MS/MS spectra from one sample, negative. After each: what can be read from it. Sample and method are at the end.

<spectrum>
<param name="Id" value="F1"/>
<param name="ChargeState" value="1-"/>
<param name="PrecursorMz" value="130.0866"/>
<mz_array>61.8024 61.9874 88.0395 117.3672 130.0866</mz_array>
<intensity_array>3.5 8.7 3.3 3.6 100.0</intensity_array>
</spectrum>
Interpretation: Ion formula probably C6H12NO2-. A better scan would help confirm this. Observed at 3.8 min. CE 57.

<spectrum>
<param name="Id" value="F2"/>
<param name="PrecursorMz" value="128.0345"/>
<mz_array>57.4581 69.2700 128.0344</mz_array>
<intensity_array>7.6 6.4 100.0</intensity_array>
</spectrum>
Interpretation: The ion is C5H6NO3-. A better scan would help confirm this. Observed at 3.6 min. CE 57.

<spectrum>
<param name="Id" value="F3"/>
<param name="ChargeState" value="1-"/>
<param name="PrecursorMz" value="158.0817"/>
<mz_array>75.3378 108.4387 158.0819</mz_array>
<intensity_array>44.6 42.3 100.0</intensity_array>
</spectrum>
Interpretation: Ion formula probably C7H12NO3-. A better scan would help confirm this. Observed at 3.7 min. CE 57.

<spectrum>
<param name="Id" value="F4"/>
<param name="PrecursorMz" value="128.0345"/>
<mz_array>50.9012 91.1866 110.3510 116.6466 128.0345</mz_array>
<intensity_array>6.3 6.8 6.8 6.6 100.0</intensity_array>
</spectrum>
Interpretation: Ion formula probably C5H6NO3-. A better scan would help confirm this. Observed at 3.7 min. CE 57.

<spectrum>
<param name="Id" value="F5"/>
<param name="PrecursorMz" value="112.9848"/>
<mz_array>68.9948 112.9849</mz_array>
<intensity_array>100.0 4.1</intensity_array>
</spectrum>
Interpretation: Likely Trifluoroacetic acid, O=C(O)C(F)(F)F (C2HF3O2, [M-H]-). Class: Carboxylic acids and derivatives. A better scan would help confirm this. (p = 0.77). Observed at 3.8 min. CE 57.
Assigned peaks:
  68.9948: CF3- (loss of CO2)
  112.9849: precursor
Candidates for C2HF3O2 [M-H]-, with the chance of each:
  Trifluoroacetic acid, O=C(O)C(F)(F)F 0.77
  none of these 0.23

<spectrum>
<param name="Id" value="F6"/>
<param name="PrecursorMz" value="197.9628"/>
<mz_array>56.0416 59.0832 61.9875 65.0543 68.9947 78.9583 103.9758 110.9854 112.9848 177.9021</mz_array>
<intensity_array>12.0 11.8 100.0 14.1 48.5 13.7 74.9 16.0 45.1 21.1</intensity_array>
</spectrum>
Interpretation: Likely salt cluster ion: C2NO5F3Na-. (p = 0.97). Observed at 3.7 min. CE 57.

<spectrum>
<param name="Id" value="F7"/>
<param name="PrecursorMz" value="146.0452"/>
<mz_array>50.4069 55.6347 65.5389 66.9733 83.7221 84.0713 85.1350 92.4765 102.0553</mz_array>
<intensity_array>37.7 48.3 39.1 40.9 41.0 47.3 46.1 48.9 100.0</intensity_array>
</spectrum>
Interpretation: C5H8NO4-; most likely C5H9NO4 as [M-H]-. No structure assigned. Much of the strong signal is not assigned to this ion. Observed at 3.8 min. CE 57.

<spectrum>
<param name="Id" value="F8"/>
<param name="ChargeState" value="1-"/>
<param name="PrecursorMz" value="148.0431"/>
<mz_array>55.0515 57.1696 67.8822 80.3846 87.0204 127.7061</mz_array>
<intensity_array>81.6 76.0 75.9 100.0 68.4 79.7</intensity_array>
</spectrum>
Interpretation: Ion formula probably C5H8NO4-. The selected precursor is its M+2 isotope peak. Observed at 3.8 min. CE 57.

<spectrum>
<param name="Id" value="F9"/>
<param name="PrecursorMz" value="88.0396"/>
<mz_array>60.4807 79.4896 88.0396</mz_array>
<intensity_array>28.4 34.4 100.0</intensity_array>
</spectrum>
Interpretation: Ion formula probably C3H6NO2-. May be an in-source fragment. Observed at 3.7 min. CE 57.

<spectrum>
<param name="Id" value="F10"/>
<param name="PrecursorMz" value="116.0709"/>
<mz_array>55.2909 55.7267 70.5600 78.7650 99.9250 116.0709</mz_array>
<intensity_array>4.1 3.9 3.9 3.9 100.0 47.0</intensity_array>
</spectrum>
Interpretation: The ion is C5H10NO2-. A better scan would help confirm this. The spectrum may be mixed. Observed at 3.7 min. CE 57.

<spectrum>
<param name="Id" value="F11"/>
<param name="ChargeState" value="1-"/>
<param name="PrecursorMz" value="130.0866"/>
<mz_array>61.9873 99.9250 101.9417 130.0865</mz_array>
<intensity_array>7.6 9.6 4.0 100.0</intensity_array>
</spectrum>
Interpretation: Ion formula probably C6H12NO2-. Observed at 3.6 min. CE 57.

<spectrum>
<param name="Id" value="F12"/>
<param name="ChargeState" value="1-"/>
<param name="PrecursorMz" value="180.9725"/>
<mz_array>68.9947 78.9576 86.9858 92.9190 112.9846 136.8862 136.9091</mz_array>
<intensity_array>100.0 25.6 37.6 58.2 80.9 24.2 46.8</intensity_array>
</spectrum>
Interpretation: Reads as inorganic or metal-containing ion. (p = 0.80). Observed at 3.7 min. CE 57.

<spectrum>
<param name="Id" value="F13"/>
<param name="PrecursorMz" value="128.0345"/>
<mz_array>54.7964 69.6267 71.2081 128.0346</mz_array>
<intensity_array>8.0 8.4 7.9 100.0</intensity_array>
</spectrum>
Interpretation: Ion formula probably C5H6NO3-. A better scan would help confirm this. Observed at 3.8 min. CE 57.

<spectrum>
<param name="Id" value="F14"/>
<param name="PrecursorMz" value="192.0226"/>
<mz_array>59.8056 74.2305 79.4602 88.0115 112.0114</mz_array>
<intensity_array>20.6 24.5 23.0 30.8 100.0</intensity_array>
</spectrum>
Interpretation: Ion formula probably C6H7O7-. The selected precursor is its M+1 isotope peak. Observed at 3.8 min. CE 57.

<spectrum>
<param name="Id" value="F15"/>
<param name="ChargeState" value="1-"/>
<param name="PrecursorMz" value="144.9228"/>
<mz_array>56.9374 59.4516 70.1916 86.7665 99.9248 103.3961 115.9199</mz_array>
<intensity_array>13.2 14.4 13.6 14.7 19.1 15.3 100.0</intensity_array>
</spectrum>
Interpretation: Likely iron adduct ion: FeC2HO4-. A better scan would help confirm this. (p = 0.91). Observed at 3.7 min. CE 57.

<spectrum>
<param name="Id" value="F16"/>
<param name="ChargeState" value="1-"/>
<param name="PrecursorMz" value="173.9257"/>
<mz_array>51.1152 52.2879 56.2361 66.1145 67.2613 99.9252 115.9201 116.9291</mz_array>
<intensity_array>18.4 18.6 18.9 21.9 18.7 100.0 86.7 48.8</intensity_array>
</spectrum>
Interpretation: Reads as metal adduct ion. (p = 0.86). Observed at 3.7 min. CE 57.

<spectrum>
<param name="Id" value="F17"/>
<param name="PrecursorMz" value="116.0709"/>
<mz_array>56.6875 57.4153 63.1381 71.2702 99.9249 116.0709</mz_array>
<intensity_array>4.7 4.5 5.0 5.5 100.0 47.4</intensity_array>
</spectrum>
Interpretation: The ion is C5H10NO2-. A better scan would help confirm this. The spectrum may be mixed. Observed at 3.8 min. CE 57.

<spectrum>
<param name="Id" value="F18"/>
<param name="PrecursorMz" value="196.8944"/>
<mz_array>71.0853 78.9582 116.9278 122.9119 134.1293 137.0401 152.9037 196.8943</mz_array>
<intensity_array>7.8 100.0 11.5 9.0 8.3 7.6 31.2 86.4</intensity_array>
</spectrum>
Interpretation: Mass differences fit CO2 to 152.9037. Formula: undetermined. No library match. Observed at 3.7 min. CE 57.

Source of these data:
Instrument: Thermo Q Exactive HF hybrid Orbitrap
Study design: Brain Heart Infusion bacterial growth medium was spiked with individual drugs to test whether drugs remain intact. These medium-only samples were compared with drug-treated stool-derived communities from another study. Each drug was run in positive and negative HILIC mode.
Material: bacterial growth medium
Medium: Brain Heart Infusion
Treatment: Clotrimazole
Run type: medium control
Dose: 20 µM
Project: Bioaccumulation and degradation of drugs in stool-derived communities
